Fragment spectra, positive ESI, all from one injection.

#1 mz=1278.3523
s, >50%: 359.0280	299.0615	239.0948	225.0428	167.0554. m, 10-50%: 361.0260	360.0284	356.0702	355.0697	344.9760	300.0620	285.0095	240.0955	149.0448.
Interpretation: Likely siloxane background ion. Confidence 0.95. Retention 10.3 min.

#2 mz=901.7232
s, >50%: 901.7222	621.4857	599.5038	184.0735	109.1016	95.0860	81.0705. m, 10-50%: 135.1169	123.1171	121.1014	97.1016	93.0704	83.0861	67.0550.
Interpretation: Small ions: 135.1169 C10H15+, 121.1014 C9H13+, 109.1016 C8H13+, 97.1016 C7H13+, 95.0860 C7H11+, 93.0704 C7H9+, 83.0861 C6H11+, 81.0705 C6H9+, 67.0550 C5H7+. Retention 10.4 min.

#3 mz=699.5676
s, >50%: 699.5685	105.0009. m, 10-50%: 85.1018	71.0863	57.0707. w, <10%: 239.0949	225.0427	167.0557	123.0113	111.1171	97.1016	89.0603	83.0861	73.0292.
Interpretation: C46H76NaO3+; most likely C46H76O3 as [M+Na]+. No structure assigned. This ion alone may not settle the call. Confidence 0.84. Retention 10.3 min.
Assigned peaks: 699.5685: C46H76NaO3+ (precursor); 111.1171: C8H15+; 97.1016: C7H13+; 85.1018: C6H13+; 83.0861: C6H11+; 73.0292: C3H5O2+; 71.0863: C5H11+; 57.0707: C4H9+

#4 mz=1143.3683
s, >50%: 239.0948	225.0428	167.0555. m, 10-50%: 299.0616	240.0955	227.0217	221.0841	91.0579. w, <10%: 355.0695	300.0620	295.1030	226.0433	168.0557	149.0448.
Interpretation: Likely siloxane background ion. Confidence 0.95. Retention 10.3 min.

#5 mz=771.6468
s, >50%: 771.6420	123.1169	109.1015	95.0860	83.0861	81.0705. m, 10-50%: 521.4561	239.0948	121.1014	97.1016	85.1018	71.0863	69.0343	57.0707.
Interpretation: Small ions: 121.1014 C9H13+, 109.1015 C8H13+, 97.1016 C7H13+, 95.0860 C7H11+, 85.1018 C6H13+, 83.0861 C6H11+, 81.0705 C6H9+, 71.0863 C5H11+, 69.0343 C4H5O+, 57.0707 C4H9+. Retention 10.3 min.

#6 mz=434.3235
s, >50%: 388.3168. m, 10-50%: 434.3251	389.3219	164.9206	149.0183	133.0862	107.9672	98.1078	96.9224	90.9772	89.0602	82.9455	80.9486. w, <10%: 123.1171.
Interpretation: Small ions: 133.0862 C6H13O3+, 89.0602 C4H9O2+. Possible markers: 89.0602 (polyethylene glycol unit). Retention 10.4 min.

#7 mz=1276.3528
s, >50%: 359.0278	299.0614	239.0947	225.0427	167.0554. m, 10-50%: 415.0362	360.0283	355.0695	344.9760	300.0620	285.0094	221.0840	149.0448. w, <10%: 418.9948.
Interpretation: Likely siloxane background ion. Confidence 0.95. Retention 10.3 min.

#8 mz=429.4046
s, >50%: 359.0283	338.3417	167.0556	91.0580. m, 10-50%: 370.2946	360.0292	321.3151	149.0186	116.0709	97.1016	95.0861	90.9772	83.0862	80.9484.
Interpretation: Losses from the precursor: C3H9NO2 to 338.3417. Small ions: 116.0709 C5H10NO2+, 97.1016 C7H13+, 95.0861 C7H11+, 83.0862 C6H11+. Retention 10.3 min.

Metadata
Organism or sample type: Mus musculus
Acquired on: Q Exactive Plus
Strain: Neuro-2a
Treatment: imidacloprid
Material: cells
Project: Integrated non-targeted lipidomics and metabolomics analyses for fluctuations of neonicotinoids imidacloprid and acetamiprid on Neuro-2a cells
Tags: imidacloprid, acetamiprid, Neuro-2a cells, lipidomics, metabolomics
